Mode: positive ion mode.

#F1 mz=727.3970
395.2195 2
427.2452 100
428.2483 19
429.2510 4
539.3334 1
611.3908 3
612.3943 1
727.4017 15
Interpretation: Tentatively COC1C=CC=C(C)CC(C)C(O)C(C)C=C(C)C=C(C)C(=O)OC1C(C)C(O)C(C)C1(O)CC(OC(=O)C=CC(=O)O)C(C)C(C(C)C)O1 or a related isomer (C39H60O11, [M+Na]+). Estimated probability 0.52. Observed at 12.4 min.
Candidates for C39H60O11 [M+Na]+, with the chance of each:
0.36 COC1C=CC=C(C)CC(C)C(O)C(C)C=C(C)C=C(C)C(=O)OC1C(C)C(O)C(C)C1(O)CC(OC(=O)C=CC(=O)O)C(C)C(C(C)C)O1
0.64 other

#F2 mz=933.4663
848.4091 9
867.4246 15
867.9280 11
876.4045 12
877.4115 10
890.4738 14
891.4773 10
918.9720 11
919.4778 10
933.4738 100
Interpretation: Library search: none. No formula scored well. Precursor loses HNCO to 890.4738, C4H8 to 877.4115. Observed at 10.9 min.

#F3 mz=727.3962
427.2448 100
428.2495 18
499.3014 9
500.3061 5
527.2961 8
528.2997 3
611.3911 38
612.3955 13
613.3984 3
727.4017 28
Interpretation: Tentatively COC1C=CC=C(C)CC(C)C(O)C(C)C=C(C)C=C(C)C(=O)OC1C(C)C(O)C(C)C1(O)CC(OC(=O)C=CC(=O)O)C(C)C(C(C)C)O1 or a related isomer (C39H60O11, [M+Na]+). Estimated probability 0.52. Observed at 11.7 min.
Candidates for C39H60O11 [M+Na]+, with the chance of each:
0.26 COC1C=CC=C(C)CC(C)C(O)C(C)C=C(C)C=C(C)C(=O)OC1C(C)C(O)C(C)C1(O)CC(OC(=O)C=CC(=O)O)C(C)C(C(C)C)O1
0.74 other

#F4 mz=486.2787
336.2403 1 C16H34NO6+
411.2505 11 C24H36NaO4+
412.2524 5
468.2715 5 C26H39NNaO5+
469.2754 3
486.2820 100 C26H41NNaO6+ (precursor)
Interpretation: Likely formula C26H41NO6 ([M+Na]+, ion C26H41NNaO6+). Likely class: Steroids and steroid derivatives. Estimated probability 0.89. Observed at 8.6 min.
Candidates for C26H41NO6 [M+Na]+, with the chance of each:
0.10 CC(CCC(=O)NCC(=O)O)C1CCC2C3C(O)CC4CC(=O)CCC4(C)C3CC(O)C12C (in silico)
0.90 other

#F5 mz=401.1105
276.0532 9
298.0740 7 C16H12NO5+
325.0966 59 C21H13N2O2+
326.0684 6
326.0995 13
341.0914 9 C21H13N2O3+
369.0864 100 C22H13N2O4+
370.0895 27
371.0913 5
387.0975 15 C22H15N2O5+
Interpretation: Tentatively Nataxazole, COC(=O)c1cccc2oc(-c3cccc4oc(-c5c(C)cccc5O)nc34)nc12 (C23H16N2O5, [M+H]+). Estimated probability 0.51. Observed at 12.3 min.
Candidates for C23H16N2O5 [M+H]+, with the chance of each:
0.51 Nataxazole, COC(=O)c1cccc2oc(-c3cccc4oc(-c5c(C)cccc5O)nc34)nc12
0.05 COC(=O)c1cccc2oc(-c3cccc4oc(-c5ccc(OC)cc5)nc34)nc12
0.03 COC(=O)c1cccc2oc(-c3cccc4oc(-c5ccccc5OC)nc34)nc12
0.41 other

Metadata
Sample origin: Streptomyces
Mass spectrometer: Bruker maXis ESI Quadrupole TOF
Study design: Extracts of many Streptomyces strains, mostly insect-associated, were profiled by untargeted LC-MS metabolomics to compare chemical diversity. Each run is a different strain grown on agar, so the design is a strain survey without defined replicate groups.
Material: agar culture extract
Medium: YPM agar
Extract: methanol, solid phase extraction
